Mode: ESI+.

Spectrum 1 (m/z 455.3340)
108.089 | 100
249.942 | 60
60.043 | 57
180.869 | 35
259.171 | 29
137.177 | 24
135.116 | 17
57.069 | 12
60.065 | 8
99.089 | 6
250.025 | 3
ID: Fragments with one fitting formula: 135.116 C10H15+, 60.043 C2H6NO+, 57.069 C4H9+. No confident formula. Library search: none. Observed at 4.8 min.

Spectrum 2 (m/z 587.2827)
83.049 | 100 (C5H7O+)
251.162 | 35
55.054 | 31 (C4H7+)
57.069 | 23 (C4H9+)
141.128 | 17
191.070 | 16 (C11H11O3+)
71.085 | 15 (C5H11+)
123.118 | 14
133.064 | 13 (C9H9O+)
209.080 | 8 (C11H13O4+)
59.048 | 7 (C3H7O+)
207.150 | 7
394.122 | 7
85.063 | 6 (C5H9O+)
289.175 | 3
203.070 | 3
85.100 | 2
83.093 | 2
59.089 | 2
488.001 | 2
83.105 | 2
207.121 | 2
ID: C30H44NaO10+; most likely C30H44O10 as [M+Na]+. No structure assigned. Observed at 4.8 min.
Ranked candidates for C30H44O10 [M+Na]+: CC=C(C)C(=O)OC(c1cc(OC)c2c(c1)OCO2)C(C)OC(=O)C(C)(O)C(C)OC(=O)CCCCCCCC (in silico), p=0.15; not listed, p=0.85

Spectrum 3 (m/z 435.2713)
435.271 | 100 (C23H40NaO6+ (precursor))
375.251 | 48
401.266 | 28
418.267 | 10 (C23H39NaO5+•)
357.244 | 4
234.157 | 4
374.158 | 4
403.237 | 3
137.059 | 3 (C8H9O2+)
89.078 | 3
159.064 | 3 (C7H11O4+)
331.222 | 3 (C19H32NaO3+ loss of C4H8O3)
329.209 | 2
375.326 | 2
239.147 | 2 (C10H23O6+ loss of C13H17Na)
403.124 | 2
259.205 | 2 (C18H27O+ loss of C5H13NaO5)
402.267 | 2
332.229 | 2
418.824 | 2
342.276 | 2
242.197 | 2
ID: Tentative composition C23H40NaO6+. A better scan would help confirm this. Observed at 4.8 min.

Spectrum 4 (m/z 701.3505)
231.101 | 100 (C14H15O3+)
143.085 | 74 (C11H11+)
171.080 | 69 (C12H11O+)
57.069 | 68 (C4H9+)
189.090 | 57 (C12H13O2+)
337.178 | 55 (C22H25O3+)
83.048 | 48 (C5H7O+)
139.074 | 40 (C8H11O2+)
415.176 | 29
237.088 | 27 (C14H14NaO2+)
369.168 | 27 (C22H25O5+)
213.089 | 26 (C14H13O2+)
541.276 | 24
338.181 | 21
496.270 | 21
353.169 | 21 (C20H26NaO4+)
133.062 | 20 (C7H10NaO+)
203.105 | 20
310.082 | 19 (C18H14O5+•)
309.148 | 19 (C20H21O3+)
333.202 | 19 (C18H30NaO4+)
241.086 | 18 (C15H13O3+)
ID: Tentative composition C36H54NaO12+. Observed at 4.8 min.
Ranked candidates for C36H54O12 [M+Na]+: CC=C(C)C(=O)OC1C(C)=C2C(C1OC(=O)CCCCCCC)C(C)(OC(=O)CCC)CC(OC(=O)CCC)C1(O)C2OC(=O)C1(C)O, p=0.10; CC=C(C)C(=O)OC1C(C)=C2C(C1OC(=O)CCCCC(C)CC)C(C)(OC(C)=O)CC(OC(=O)C(C)CC)C1(O)C2OC(=O)C1(C)O, p=0.04; not listed, p=0.86

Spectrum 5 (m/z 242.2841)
57.069 | 100 (C4H9+ loss of C12H27N)
71.085 | 62 (C5H11+ loss of C11H25N)
43.053 | 32
212.061 | 23
242.281 | 22 (C16H36N+ (precursor))
167.087 | 16
41.037 | 10
167.117 | 2
212.133 | 2
172.857 | 1
ID: The ion is C16H36N+. Class: Organonitrogen compounds. A better scan would help confirm this. Observed at 4.8 min.

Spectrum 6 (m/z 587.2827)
83.049 | 100 (C5H7O+)
55.055 | 60 (C4H7+)
57.069 | 25 (C4H9+)
412.237 | 23
221.136 | 23
251.160 | 21 (C13H24NaO3+)
145.065 | 20 (C10H9O+)
197.962 | 18
196.123 | 17 (C15H16+•)
71.086 | 16 (C5H11+)
137.139 | 14
208.995 | 11
235.056 | 10 (C10H12NaO5+)
219.099 | 8 (C11H16NaO3+)
211.150 | 7
83.084 | 7
204.087 | 5
147.043 | 5 (C9H7O2+)
543.265 | 5
191.070 | 4 (C11H11O3+)
487.229 | 4
298.167 | 3
ID: Tentative composition C30H44NaO10+. Observed at 4.8 min.

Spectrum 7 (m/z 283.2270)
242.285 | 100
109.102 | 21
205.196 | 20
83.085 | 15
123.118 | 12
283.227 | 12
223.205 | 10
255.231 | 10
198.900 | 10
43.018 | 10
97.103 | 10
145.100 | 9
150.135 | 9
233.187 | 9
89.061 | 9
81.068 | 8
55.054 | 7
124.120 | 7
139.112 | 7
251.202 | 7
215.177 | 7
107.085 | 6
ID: The ion is C17H31O3+. A better scan would help confirm this. Observed at 4.9 min.

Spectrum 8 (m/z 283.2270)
43.054 | 100 (C3H7+)
55.054 | 77 (C4H7+)
57.070 | 51 (C4H9+)
69.070 | 50 (C5H9+)
160.992 | 29
83.087 | 28
67.053 | 23 (C5H7+)
71.085 | 16 (C5H11+)
41.037 | 14
97.063 | 13
81.070 | 12 (C6H9+)
65.036 | 11
79.054 | 9 (C6H7+)
158.983 | 7
83.112 | 6
161.056 | 2
81.105 | 1
ID: Tentative composition C17H31O3+. Observed at 4.9 min.

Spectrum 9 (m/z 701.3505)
701.351 | 100 (C36H54NaO12+ (precursor))
641.329 | 22
541.278 | 17 (C31H41O8+ loss of C5H13NaO4)
387.139 | 9 (C19H24NaO7+)
469.182 | 9 (C24H30NaO8+)
369.131 | 8
601.300 | 7 (C33H45O10+ loss of C3H9NaO2)
365.207 | 5
341.135 | 3
237.086 | 3
231.102 | 3
218.126 | 2
542.278 | 2
593.248 | 2
217.084 | 2 (C13H13O3+)
218.096 | 2
255.100 | 2 (C16H15O3+)
656.745 | 2
259.095 | 2 (C15H15O4+)
125.061 | 2
642.330 | 2
83.050 | 2
ID: C36H54NaO12+; most likely C36H54O12 as [M+Na]+. No structure assigned. Observed at 4.9 min.
Ranked candidates for C36H54O12 [M+Na]+: CC=C(C)C(=O)OC1C(C)=C2C(C1OC(=O)CCCCCCCCC)C(C)(OC(C)=O)CC(OC(=O)CCC)C1(O)C2OC(=O)C1(C)O (in silico), p=0.11; CC=C(C)C(=O)OC1C(C)=C2C(C1OC(=O)CCCCCCC)C(C)(OC(=O)CCC)CC(OC(=O)CCC)C1(O)C2OC(=O)C1(C)O, p=0.09; CC=C(C)C(=O)OC1C(C)=C2C(C1OC(=O)CCCCC(C)CC)C(C)(OC(C)=O)CC(OC(=O)C(C)CC)C1(O)C2OC(=O)C1(C)O, p=0.06; not listed, p=0.74

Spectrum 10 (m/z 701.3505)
701.351 | 100 (C36H54NaO12+ (precursor))
641.331 | 12 (C36H49O10+ loss of H5NaO2)
365.209 | 11
541.279 | 10 (C31H41O8+ loss of C5H13NaO4)
215.109 | 9
601.296 | 7
469.183 | 6 (C24H30NaO8+)
387.142 | 6 (C21H23O7+)
325.139 | 6 (C18H22NaO4+)
277.103 | 5 (C13H18NaO5+)
553.277 | 5 (C30H42NaO8+ loss of C6H12O4)
281.115 | 5
369.126 | 5 (C28H17O+)
425.189 | 4
497.289 | 4 (C30H41O6+)
431.244 | 4
161.096 | 4 (C11H13O+)
259.096 | 4 (C15H15O4+)
341.140 | 4
155.142 | 4 (C10H19O+)
469.151 | 3
217.087 | 3
ID: Tentative composition C36H54NaO12+. Observed at 4.9 min.

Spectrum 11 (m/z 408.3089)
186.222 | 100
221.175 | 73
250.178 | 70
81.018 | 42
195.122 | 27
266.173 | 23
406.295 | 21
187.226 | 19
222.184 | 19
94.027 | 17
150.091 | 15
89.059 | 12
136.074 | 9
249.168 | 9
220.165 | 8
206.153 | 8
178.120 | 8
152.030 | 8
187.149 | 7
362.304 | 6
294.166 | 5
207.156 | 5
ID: Fragments with one fitting formula: 150.091 C9H12NO+, 89.059 C4H9O2+. No confident formula. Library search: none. Observed at 4.9 min.

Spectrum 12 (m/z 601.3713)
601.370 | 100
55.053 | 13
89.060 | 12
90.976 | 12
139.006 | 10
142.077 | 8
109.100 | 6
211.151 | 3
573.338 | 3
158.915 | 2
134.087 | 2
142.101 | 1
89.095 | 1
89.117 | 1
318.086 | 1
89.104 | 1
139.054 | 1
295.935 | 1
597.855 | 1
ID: Mass differences fit C2H4 to 573.338. Fragments with one fitting formula: 109.100 C8H13+, 89.060 C4H9O2+. No confident formula. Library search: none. Observed at 4.9 min.

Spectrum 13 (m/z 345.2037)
43.017 | 100 (C2H3O+)
105.068 | 59
79.053 | 49 (C6H7+)
147.129 | 28
189.057 | 24
135.083 | 11
43.053 | 7
340.960 | 7
43.042 | 4
105.113 | 2
79.110 | 2
ID: The ion is C19H30NaO4+. A better scan would help confirm this. Observed at 5.0 min.

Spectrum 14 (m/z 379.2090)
379.210 | 100 (C19H32NaO6+ (precursor))
228.149 | 17
273.146 | 15
214.133 | 9 (C13H19NaO+•)
361.198 | 9 (C19H30NaO5+ loss of H2O)
345.202 | 9
229.155 | 8
302.187 | 8 (C19H26O3+•)
275.163 | 8 (C17H23O3+ loss of C2H9NaO3)
215.143 | 8
259.164 | 6 (C15H24NaO2+ loss of C4H8O4)
291.156 | 6 (C15H24NaO4+ loss of C4H8O2)
192.151 | 3 (C13H20O+•)
274.155 | 3 (C17H22O3+•)
315.195 | 3
273.186 | 3
245.154 | 2
175.951 | 2
231.135 | 2 (C13H20NaO2+ loss of C6H12O4)
242.930 | 2
220.106 | 2
219.094 | 2
ID: C19H32NaO6+; most likely C19H32O6 as [M+Na]+. No structure assigned. Observed at 5.0 min.

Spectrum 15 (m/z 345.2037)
133.100 | 100 (C10H13+)
117.068 | 84
69.069 | 67
105.068 | 60 (C8H9+)
119.083 | 59
95.083 | 55
91.054 | 42 (C7H7+)
59.049 | 39 (C3H7O+)
143.083 | 36
41.038 | 36 (C3H5+)
121.101 | 36 (C9H13+)
43.017 | 36 (C2H3O+)
108.064 | 35
67.054 | 34 (C5H7+)
135.078 | 33 (C7H12NaO+)
159.115 | 32
136.088 | 32 (C9H12O+•)
188.120 | 32 (C13H16O+•)
75.043 | 27
85.065 | 27 (C5H9O+)
173.118 | 26
111.079 | 26 (C7H11O+)
ID: Tentative composition C19H30NaO4+. Observed at 5.0 min.

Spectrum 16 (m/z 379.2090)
121.101 | 100 (C9H13+)
93.069 | 95 (C7H9+)
133.100 | 87
105.070 | 76 (C8H9+)
71.085 | 63 (C5H11+)
107.084 | 51 (C8H11+)
135.116 | 47 (C10H15+)
163.145 | 39
81.070 | 39 (C6H9+)
91.052 | 39
129.069 | 39 (C10H9+)
117.069 | 38 (C9H9+)
57.071 | 31
43.053 | 31
111.078 | 31 (C5H12NaO+)
55.053 | 31
159.114 | 31
80.022 | 30
79.052 | 28
143.084 | 24 (C11H11+)
82.072 | 22
211.035 | 20
ID: Tentative composition C19H32NaO6+. Observed at 5.0 min.

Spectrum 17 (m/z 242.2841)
57.070 | 100 (C4H9+ loss of C12H27N)
71.086 | 51 (C5H11+ loss of C11H25N)
43.054 | 28 (C3H7+ loss of C13H29N)
242.285 | 23 (C16H36N+ (precursor))
85.102 | 20
124.050 | 12
184.071 | 5
41.038 | 3
ID: The ion is C16H36N+. Class: Organonitrogen compounds. A better scan would help confirm this. Observed at 5.0 min.

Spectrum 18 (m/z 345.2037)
57.070 | 100 (C4H9+)
77.038 | 99 (C6H5+)
131.086 | 82
107.086 | 80 (C8H11+)
95.085 | 80 (C7H11+)
156.997 | 79
81.033 | 78 (C5H5O+)
43.054 | 53 (C3H7+)
119.083 | 46
131.113 | 11
177.138 | 10
157.035 | 6
95.117 | 5
77.086 | 2
ID: C19H30NaO4+; most likely C19H30O4 as [M+Na]+. No structure assigned. Observed at 5.1 min.
Ranked candidates for C19H30O4 [M+Na]+: Rapanone, CCCCCCCCCCCCCC1=C(O)C(=O)C=C(O)C1=O, p=0.17; not listed, p=0.83

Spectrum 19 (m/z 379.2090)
217.120 | 100 (C12H18NaO2+ loss of C7H14O4)
215.138 | 73
107.048 | 60 (C7H7O+)
228.150 | 58 (C16H20O+•)
257.153 | 57 (C17H21O2+ loss of C2H11NaO4)
273.149 | 45 (C17H21O3+ loss of C2H11NaO3)
235.131 | 43
69.069 | 39 (C5H9+)
99.080 | 37 (C6H11O+)
163.149 | 35
315.197 | 34
80.023 | 33
259.167 | 31
182.169 | 25
214.130 | 21
148.089 | 20
339.284 | 18
109.102 | 18 (C8H13+)
216.203 | 10
133.100 | 9 (C10H13+)
159.114 | 9
257.197 | 6
ID: C19H32NaO6+; most likely C19H32O6 as [M+Na]+. No structure assigned. A better scan would help confirm this. Observed at 5.1 min.

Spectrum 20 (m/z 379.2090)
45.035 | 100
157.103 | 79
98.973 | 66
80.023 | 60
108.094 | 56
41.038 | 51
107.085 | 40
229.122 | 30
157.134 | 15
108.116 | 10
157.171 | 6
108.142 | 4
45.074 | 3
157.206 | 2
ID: Tentative composition C19H32NaO6+. A better scan would help confirm this. Observed at 5.1 min.

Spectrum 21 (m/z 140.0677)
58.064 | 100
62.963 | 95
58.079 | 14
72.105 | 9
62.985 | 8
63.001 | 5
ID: The ion is C5H11NNaO2+. Another ion of the same compound would help confirm this. Observed at 5.1 min.

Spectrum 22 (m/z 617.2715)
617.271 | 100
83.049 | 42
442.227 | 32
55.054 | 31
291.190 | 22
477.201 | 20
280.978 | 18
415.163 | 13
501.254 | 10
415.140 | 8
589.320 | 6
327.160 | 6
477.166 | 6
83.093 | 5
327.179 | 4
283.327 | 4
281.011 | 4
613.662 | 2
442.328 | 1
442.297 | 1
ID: Fragments with one fitting formula: 83.049 C5H7O+, 55.054 C4H7+. No confident formula. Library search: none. Observed at 5.2 min.

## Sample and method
Species: Thapsia garganica
Preparation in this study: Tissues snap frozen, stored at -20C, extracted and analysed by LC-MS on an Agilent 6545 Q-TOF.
Dataset: Thapsia Chemical Defense
Tags: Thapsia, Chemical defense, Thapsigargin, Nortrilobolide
